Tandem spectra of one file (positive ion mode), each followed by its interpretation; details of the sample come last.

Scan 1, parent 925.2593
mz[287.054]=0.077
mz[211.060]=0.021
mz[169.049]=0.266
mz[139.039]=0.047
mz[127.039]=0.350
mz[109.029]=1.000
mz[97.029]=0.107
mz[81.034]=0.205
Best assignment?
Best ion formula, uncertain: C41H49O24+. (p = 0.51). CE 27.5.

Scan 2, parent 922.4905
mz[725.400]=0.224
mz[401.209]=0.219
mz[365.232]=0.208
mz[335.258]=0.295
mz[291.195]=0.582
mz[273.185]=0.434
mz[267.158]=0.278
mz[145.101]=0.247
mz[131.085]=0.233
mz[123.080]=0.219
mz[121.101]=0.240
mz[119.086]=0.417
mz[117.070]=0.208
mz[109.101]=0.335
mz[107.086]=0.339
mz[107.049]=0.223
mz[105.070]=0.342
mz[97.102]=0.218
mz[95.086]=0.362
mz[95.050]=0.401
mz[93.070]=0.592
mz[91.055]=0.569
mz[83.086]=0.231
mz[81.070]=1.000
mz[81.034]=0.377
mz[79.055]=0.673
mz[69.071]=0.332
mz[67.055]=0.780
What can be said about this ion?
By mass alone: 93.070 C7H9+, 91.055 C7H7+, 81.070 C6H9+, 79.055 C6H7+, 67.055 C5H7+. CE 27.5.

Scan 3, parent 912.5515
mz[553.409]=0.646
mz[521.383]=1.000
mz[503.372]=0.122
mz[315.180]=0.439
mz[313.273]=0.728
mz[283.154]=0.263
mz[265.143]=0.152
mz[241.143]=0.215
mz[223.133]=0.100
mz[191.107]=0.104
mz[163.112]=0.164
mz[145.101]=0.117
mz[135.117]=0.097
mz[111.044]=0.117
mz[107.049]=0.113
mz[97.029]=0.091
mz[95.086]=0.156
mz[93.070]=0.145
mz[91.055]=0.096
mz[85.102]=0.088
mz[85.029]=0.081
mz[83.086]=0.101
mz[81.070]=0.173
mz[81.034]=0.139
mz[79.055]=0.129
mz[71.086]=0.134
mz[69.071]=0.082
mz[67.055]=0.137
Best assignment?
C44H82NO18+; most likely C44H78O18 as [M+NH4]+. No structure assigned. (p = 0.81). CE 27.5.

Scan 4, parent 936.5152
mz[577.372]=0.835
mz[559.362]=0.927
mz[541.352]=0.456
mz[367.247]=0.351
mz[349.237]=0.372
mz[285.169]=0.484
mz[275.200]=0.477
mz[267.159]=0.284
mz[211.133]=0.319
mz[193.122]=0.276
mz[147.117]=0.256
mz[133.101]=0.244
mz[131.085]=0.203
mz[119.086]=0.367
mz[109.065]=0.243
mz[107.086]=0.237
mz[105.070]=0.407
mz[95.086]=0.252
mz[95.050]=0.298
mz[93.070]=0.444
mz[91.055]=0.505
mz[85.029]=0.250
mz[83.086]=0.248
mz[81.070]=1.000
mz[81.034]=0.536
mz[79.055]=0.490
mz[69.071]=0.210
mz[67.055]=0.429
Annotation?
Fragments: 559.362 C33H51O7+, 81.070 C6H9+. Best ion formula, uncertain: C45H78NO19+. (p = 0.63). CE 27.5.

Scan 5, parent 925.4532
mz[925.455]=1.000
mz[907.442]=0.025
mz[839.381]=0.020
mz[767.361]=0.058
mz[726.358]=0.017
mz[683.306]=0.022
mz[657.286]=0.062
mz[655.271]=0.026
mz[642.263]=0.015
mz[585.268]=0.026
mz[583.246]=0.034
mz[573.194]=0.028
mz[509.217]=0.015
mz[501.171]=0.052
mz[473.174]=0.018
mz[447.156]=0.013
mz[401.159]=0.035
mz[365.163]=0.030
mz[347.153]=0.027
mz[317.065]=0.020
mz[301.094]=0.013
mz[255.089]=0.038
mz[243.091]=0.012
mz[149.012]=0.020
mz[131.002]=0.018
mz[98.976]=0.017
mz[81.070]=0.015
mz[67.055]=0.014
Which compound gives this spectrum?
Mass differences fit H2O to 907.442. By mass alone: 81.070 C6H9+. CE 27.5.

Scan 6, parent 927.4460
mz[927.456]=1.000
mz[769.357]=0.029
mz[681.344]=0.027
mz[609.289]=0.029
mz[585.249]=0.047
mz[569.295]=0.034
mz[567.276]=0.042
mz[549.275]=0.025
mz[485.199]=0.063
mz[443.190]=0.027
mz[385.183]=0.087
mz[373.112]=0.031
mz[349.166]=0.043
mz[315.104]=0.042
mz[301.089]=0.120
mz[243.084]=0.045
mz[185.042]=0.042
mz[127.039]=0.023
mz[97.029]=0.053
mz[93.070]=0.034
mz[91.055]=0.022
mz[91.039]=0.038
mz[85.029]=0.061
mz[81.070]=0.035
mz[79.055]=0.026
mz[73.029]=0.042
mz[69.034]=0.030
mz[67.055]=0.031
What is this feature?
By mass alone: 97.029 C5H5O2+, 91.039 C3H7O3+, 85.029 C4H5O2+, 81.070 C6H9+, 73.029 C3H5O2+. CE 27.5.

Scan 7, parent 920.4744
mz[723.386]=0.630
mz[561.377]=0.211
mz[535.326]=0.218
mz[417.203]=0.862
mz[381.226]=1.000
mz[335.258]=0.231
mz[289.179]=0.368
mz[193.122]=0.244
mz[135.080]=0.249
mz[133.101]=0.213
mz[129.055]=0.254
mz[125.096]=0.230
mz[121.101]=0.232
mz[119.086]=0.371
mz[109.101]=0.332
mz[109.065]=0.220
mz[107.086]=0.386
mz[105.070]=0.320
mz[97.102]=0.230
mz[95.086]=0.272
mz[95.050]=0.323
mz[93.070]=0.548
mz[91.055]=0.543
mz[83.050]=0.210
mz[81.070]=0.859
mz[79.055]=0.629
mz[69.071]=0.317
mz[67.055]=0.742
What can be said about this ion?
By mass alone: 93.070 C7H9+, 91.055 C7H7+, 81.070 C6H9+, 79.055 C6H7+, 67.055 C5H7+. CE 27.5.

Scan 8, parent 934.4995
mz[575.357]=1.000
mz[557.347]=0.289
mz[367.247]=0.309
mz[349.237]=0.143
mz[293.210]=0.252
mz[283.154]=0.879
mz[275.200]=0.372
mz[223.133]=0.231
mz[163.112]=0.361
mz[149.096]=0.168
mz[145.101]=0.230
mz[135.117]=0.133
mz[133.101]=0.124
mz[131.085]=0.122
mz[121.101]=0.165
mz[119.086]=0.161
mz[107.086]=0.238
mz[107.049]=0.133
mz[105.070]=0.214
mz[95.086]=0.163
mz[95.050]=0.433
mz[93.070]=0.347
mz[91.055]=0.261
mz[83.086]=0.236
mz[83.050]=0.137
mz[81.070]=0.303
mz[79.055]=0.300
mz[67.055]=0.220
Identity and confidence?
Fragments: 575.357 C33H51O8+, 283.154 C15H23O5+, 95.050 C6H7O+. C45H76NO19+; most likely C45H72O19 as [M+NH4]+. No structure assigned. (p = 0.78). CE 27.5.

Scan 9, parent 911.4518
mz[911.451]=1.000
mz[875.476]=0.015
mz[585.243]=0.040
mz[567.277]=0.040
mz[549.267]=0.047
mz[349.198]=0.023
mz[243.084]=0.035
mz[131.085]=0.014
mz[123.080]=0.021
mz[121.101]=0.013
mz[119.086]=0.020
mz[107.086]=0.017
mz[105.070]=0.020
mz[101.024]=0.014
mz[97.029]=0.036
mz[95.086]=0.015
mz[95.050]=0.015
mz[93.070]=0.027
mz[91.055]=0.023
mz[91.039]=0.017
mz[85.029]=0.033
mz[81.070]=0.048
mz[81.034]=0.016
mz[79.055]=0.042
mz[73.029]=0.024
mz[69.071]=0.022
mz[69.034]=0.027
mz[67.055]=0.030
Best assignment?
Mass differences fit HCl to 875.476. By mass alone: 97.029 C5H5O2+, 85.029 C4H5O2+, 81.070 C6H9+, 79.055 C6H7+, 67.055 C5H7+. CE 27.5.

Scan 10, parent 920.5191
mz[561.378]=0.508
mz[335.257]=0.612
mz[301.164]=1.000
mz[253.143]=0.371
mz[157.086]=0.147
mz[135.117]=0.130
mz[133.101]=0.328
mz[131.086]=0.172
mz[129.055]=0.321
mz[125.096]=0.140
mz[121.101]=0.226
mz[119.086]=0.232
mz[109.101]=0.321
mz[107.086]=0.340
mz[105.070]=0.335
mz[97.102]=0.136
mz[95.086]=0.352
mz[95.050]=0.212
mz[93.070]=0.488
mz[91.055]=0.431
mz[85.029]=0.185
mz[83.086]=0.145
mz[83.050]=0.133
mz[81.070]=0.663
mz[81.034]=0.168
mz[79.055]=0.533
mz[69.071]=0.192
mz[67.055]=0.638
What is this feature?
Fragments: 301.164 C15H25O6+, 81.070 C6H9+. Best ion formula, uncertain: C45H78NO18+. (p = 0.63). CE 27.5.

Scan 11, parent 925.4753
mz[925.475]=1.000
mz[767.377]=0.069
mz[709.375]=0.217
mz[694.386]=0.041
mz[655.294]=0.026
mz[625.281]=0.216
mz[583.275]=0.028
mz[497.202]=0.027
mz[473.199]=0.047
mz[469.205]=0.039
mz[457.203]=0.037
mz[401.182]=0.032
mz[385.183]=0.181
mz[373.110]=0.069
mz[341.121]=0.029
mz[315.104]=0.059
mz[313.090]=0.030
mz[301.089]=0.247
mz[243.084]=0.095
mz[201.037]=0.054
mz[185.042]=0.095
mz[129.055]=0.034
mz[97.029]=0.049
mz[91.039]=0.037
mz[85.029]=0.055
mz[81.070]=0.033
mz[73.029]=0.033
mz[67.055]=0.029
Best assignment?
Main product ions: 709.375 C35H58NaO13+, 625.281 C29H46NaO13+, 385.183 C17H30NaO8+, 301.089 C11H18NaO8+. Best ion formula, uncertain: C45H74NaO18+. (p = 0.81). CE 27.5.

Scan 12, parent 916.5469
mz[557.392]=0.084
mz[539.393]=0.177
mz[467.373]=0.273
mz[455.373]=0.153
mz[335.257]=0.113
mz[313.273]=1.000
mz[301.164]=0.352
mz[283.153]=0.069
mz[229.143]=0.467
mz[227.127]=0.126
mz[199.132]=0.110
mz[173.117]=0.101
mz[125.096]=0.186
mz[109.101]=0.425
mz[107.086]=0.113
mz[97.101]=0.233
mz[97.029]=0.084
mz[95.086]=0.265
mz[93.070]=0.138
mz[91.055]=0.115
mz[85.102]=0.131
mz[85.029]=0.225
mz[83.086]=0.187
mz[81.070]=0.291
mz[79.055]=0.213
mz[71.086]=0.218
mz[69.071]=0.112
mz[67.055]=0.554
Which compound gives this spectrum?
By mass alone: 109.101 C8H13+, 97.101 C7H13+, 95.086 C7H11+, 81.070 C6H9+, 67.055 C5H7+. CE 27.5.

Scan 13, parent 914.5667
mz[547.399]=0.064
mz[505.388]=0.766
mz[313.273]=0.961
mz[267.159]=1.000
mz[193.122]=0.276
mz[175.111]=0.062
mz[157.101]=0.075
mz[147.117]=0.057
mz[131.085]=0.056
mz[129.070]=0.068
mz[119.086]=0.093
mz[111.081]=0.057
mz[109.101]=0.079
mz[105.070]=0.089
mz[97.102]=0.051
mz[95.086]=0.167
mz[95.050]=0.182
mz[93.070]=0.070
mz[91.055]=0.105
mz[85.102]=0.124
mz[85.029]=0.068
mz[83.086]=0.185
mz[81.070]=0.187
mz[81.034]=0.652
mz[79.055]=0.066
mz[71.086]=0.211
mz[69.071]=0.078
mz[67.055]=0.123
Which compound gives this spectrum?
By mass alone: 95.050 C6H7O+, 83.086 C6H11+, 81.070 C6H9+, 81.034 C5H5O+, 71.086 C5H11+. CE 27.5.

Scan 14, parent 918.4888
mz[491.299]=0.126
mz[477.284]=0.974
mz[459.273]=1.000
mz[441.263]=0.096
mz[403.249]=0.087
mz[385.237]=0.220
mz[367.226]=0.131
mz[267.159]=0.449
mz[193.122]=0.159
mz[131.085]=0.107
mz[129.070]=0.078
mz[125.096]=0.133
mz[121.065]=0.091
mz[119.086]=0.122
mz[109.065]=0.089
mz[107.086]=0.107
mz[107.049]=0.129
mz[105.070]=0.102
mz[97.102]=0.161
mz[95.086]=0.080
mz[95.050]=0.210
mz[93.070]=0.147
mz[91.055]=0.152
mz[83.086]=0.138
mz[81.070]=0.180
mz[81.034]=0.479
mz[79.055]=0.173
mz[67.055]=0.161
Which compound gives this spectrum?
By mass alone: 95.050 C6H7O+, 81.070 C6H9+, 81.034 C5H5O+, 79.055 C6H7+, 67.055 C5H7+. CE 27.5.

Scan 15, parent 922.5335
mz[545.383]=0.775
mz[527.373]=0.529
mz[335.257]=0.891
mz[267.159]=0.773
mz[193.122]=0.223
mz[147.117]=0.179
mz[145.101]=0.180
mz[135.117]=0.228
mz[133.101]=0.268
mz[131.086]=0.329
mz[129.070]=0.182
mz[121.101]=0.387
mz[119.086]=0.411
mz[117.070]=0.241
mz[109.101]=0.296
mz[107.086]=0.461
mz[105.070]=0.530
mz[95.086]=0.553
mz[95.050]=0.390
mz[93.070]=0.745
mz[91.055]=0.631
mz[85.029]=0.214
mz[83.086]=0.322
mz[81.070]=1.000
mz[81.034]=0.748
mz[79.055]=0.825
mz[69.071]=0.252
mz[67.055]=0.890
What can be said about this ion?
By mass alone: 93.070 C7H9+, 81.070 C6H9+, 81.034 C5H5O+, 79.055 C6H7+, 67.055 C5H7+. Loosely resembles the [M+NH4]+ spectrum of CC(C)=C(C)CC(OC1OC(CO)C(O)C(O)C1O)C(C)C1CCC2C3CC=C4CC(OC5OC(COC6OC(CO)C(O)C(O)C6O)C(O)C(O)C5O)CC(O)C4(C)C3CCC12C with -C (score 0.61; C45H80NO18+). CE 27.5.

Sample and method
Organism listed for the study: Aconitum carmichaelii
MS platform: Q Exactive
Project: Reference metabolome of Aconitum carmichaelii, several tissues, redundant spectra removed
